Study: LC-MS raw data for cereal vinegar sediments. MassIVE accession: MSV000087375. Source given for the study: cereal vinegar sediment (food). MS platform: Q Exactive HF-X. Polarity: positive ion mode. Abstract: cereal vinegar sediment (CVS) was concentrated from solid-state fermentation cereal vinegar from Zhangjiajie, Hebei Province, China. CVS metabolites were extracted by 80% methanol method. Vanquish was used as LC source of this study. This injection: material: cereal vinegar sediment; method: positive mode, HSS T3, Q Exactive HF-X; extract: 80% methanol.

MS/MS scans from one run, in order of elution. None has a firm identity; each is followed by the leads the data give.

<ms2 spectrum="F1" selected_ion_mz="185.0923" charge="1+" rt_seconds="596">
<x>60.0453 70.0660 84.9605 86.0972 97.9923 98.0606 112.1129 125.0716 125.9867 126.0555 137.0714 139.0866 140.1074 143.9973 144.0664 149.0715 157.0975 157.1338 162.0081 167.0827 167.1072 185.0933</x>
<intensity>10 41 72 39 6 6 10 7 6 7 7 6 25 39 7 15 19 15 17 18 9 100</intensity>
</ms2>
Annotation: Precursor loses H2O to 167.0827, CO to 157.0975, 2 H2O to 149.0715. Composition C8H13N2O3+; not identified further.

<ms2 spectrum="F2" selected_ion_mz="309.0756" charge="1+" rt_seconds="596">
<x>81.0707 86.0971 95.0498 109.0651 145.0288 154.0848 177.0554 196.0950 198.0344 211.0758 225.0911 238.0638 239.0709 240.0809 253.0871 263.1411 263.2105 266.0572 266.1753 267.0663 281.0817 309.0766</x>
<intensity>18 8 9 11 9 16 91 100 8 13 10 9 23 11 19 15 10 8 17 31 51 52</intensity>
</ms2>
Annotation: Precursor loses CO to 281.0817, C2H2O to 267.0663. By mass alone: 109.0651 C7H9O+, 95.0498 C6H7O+, 81.0707 C6H9+.

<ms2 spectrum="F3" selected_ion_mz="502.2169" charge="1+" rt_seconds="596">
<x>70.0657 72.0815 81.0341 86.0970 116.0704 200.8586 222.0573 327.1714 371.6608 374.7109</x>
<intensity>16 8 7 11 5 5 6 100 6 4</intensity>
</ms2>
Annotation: By mass alone: 86.0970 C5H12N+, 72.0815 C4H10N+, 70.0657 C4H8N+. Possible markers: 70.0657 (proline immonium). Ranked ion formulas (unconfirmed): C21H38NNaO9P+, score 0.29.

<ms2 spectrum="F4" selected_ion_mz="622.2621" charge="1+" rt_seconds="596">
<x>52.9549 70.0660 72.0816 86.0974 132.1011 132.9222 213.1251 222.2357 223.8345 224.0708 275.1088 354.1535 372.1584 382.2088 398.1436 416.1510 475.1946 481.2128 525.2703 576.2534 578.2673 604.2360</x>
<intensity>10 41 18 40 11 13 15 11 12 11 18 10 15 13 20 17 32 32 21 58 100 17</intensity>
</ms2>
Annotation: By mass alone: 86.0974 C5H12N+, 72.0816 C4H10N+, 70.0660 C4H8N+. Possible markers: 86.0974 (leucine or isoleucine immonium), 70.0660 (proline immonium).

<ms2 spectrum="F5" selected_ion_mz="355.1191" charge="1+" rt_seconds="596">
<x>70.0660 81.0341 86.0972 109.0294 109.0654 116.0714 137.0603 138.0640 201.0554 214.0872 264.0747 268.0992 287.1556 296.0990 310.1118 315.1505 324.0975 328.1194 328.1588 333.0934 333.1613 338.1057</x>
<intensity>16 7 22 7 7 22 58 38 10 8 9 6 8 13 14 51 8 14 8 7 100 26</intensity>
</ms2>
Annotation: By mass alone: 116.0714 C5H10NO2+, 86.0972 C5H12N+, 70.0660 C4H8N+. Possible markers: 86.0972 (leucine or isoleucine immonium), 70.0660 (proline immonium).

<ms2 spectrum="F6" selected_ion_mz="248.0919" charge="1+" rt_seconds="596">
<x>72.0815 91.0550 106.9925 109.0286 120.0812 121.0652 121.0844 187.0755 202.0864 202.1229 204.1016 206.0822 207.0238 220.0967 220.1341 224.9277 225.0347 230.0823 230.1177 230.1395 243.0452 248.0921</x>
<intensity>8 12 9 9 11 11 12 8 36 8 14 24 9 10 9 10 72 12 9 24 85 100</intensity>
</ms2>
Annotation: Precursor loses H2O to 230.0823, C2H2O to 206.0822, CH2O2 to 202.0864. Tentative composition C13H14NO4+. This scan alone may not settle the call.

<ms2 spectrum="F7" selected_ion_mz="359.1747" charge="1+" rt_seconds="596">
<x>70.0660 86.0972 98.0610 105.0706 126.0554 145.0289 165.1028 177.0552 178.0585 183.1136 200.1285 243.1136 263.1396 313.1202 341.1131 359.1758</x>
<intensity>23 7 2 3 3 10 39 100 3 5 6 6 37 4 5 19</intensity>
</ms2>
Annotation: By mass alone: 165.1028 C9H13N2O+, 86.0972 C5H12N+, 70.0660 C4H8N+. Possible markers: 70.0660 (proline immonium). Ranked ion formulas (unconfirmed): C15H27N4O4S+, score 0.38.

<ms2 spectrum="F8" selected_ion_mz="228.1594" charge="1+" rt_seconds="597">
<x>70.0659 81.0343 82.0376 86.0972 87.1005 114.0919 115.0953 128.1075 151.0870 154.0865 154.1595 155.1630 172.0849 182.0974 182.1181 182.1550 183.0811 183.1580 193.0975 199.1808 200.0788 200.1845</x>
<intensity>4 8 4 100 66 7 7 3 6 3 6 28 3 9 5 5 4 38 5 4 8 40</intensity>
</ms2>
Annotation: Ion C12H22NO3+, likely [M+H]+ of C12H21NO3; structure open.

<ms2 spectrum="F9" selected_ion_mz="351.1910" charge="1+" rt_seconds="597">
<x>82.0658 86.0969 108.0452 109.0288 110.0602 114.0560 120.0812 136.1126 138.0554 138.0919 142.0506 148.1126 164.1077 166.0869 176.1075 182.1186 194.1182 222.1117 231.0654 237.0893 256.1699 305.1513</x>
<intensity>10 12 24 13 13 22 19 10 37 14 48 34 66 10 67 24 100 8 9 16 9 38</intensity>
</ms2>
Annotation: Precursor loses C2H6O to 305.1513, C8H13NO5 to 148.1126. Ion C18H27N2O5+, likely [M+H]+ of C18H26N2O5; structure open.

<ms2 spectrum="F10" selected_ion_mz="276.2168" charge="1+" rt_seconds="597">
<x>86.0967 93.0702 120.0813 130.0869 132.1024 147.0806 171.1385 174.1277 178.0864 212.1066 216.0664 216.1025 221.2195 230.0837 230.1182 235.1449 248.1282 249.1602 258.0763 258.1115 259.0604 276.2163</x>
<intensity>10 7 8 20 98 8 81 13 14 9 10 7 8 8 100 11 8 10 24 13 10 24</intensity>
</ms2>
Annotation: Ion C14H30NO4+, likely [M+H]+ of C14H29NO4; structure open.

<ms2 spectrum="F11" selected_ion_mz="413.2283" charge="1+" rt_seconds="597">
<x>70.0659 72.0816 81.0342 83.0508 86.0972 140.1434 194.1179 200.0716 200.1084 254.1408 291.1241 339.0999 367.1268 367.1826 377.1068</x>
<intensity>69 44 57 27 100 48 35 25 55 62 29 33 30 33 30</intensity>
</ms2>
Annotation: By mass alone: 86.0972 C5H12N+, 81.0342 C5H5O+, 70.0659 C4H8N+. Possible markers: 86.0972 (leucine or isoleucine immonium), 70.0659 (proline immonium).

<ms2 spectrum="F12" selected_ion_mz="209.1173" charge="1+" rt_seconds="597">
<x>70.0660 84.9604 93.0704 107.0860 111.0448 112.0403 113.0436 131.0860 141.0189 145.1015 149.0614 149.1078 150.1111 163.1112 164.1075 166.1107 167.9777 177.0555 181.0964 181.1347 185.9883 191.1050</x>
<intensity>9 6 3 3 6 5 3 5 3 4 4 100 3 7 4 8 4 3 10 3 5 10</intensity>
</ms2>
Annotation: Tentative composition C12H17O3+. Much of the strong signal is not assigned to this ion.

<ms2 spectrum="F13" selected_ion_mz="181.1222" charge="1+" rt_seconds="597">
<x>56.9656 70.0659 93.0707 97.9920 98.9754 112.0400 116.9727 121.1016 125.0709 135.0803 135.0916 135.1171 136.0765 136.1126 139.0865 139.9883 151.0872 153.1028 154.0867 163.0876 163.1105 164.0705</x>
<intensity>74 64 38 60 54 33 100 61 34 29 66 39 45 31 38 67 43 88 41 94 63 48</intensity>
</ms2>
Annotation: Precursor loses CH2O2 to 135.1171, C2H6O to 135.0803, C2H4O2 to 121.1016. By mass alone: 153.1028 C8H13N2O+, 136.0765 C8H10NO+, 121.1016 C9H13+. Possible markers: 136.0765 (tyrosine immonium).

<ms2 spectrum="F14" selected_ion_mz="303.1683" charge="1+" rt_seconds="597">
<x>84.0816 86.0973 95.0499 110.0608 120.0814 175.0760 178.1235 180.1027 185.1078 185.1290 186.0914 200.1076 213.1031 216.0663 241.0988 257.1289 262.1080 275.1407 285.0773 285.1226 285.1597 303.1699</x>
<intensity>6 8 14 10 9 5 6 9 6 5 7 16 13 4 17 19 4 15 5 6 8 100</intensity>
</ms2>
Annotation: Precursor loses H2O to 285.1597, C2H6O to 257.1289. Tentative composition C15H24N2NaO3+. Another ion of the same compound would help confirm this.

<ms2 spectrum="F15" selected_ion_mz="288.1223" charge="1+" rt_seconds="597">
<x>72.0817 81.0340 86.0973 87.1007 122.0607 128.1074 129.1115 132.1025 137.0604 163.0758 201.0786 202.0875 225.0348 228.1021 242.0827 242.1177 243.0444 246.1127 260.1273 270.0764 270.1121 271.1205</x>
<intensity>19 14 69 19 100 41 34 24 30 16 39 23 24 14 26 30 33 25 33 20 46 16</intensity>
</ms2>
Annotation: Precursor loses H2O to 270.1121, C2H2O to 246.1127, CH2O2 to 242.1177, C2H6O to 242.0827. By mass alone: 128.1074 C7H14NO+, 122.0607 C7H8NO+, 86.0973 C5H12N+. Possible markers: 86.0973 (leucine or isoleucine immonium).

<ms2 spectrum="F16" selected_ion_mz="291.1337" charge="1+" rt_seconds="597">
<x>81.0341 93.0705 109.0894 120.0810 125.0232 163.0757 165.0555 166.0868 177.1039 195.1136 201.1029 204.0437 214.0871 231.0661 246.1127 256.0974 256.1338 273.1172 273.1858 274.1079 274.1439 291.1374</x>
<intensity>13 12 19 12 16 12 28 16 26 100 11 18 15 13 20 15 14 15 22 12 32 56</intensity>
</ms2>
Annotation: Precursor loses NH3 to 274.1079, H2O + NH3 to 256.0974, CH3NO to 246.1127. By mass alone: 120.0810 C8H10N+, 93.0705 C7H9+, 81.0341 C5H5O+.

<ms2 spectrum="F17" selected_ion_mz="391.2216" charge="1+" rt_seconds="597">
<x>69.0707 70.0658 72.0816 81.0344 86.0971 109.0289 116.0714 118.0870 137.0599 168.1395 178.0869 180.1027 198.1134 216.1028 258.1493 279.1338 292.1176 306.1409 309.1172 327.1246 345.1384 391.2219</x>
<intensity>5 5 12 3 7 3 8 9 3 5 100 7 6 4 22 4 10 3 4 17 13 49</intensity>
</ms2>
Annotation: By mass alone: 118.0870 C5H12NO2+, 116.0714 C5H10NO2+, 72.0816 C4H10N+.

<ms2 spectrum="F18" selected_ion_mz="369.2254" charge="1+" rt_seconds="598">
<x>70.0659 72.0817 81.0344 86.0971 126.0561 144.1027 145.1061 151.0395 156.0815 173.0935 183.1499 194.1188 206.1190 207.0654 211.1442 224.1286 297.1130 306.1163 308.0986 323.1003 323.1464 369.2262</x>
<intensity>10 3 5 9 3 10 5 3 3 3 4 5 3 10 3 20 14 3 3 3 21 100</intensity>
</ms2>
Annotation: By mass alone: 144.1027 C7H14NO2+, 86.0971 C5H12N+, 70.0659 C4H8N+. Possible markers: 86.0971 (leucine or isoleucine immonium), 70.0659 (proline immonium).

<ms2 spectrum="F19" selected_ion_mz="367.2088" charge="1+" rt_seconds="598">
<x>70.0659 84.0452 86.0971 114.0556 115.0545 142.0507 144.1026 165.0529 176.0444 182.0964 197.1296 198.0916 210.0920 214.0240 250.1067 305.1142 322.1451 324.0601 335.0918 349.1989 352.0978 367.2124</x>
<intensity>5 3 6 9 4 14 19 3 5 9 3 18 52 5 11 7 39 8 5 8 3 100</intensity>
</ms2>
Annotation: By mass alone: 144.1026 C7H14NO2+, 142.0507 C6H8NO3+, 114.0556 C5H8NO2+.

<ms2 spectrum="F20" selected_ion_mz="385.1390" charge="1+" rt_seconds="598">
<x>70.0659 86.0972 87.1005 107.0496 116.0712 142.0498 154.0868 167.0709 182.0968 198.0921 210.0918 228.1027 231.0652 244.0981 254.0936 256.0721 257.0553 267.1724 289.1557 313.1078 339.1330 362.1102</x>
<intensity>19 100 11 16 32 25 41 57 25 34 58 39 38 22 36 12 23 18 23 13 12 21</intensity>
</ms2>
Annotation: By mass alone: 154.0868 C8H12NO2+, 116.0712 C5H10NO2+, 86.0972 C5H12N+. Possible markers: 86.0972 (leucine or isoleucine immonium).

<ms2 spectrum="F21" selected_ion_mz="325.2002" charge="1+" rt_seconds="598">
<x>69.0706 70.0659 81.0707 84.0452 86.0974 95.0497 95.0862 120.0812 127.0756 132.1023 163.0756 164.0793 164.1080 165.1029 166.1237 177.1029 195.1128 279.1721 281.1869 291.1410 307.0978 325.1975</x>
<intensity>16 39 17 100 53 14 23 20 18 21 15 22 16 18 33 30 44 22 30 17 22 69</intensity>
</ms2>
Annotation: By mass alone: 86.0974 C5H12N+, 84.0452 C4H6NO+, 70.0659 C4H8N+. Possible markers: 86.0974 (leucine or isoleucine immonium), 84.0452 (glutamate or glutamine fragment), 70.0659 (proline immonium).

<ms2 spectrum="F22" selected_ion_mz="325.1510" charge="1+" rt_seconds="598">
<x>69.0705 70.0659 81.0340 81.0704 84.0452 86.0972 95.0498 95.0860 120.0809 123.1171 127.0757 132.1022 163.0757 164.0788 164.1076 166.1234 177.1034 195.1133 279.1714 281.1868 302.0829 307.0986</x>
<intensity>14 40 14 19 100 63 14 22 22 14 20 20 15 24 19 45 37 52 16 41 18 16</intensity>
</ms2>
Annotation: By mass alone: 166.1234 C10H16NO+, 86.0972 C5H12N+, 84.0452 C4H6NO+. Possible markers: 86.0972 (leucine or isoleucine immonium), 84.0452 (glutamate or glutamine fragment).
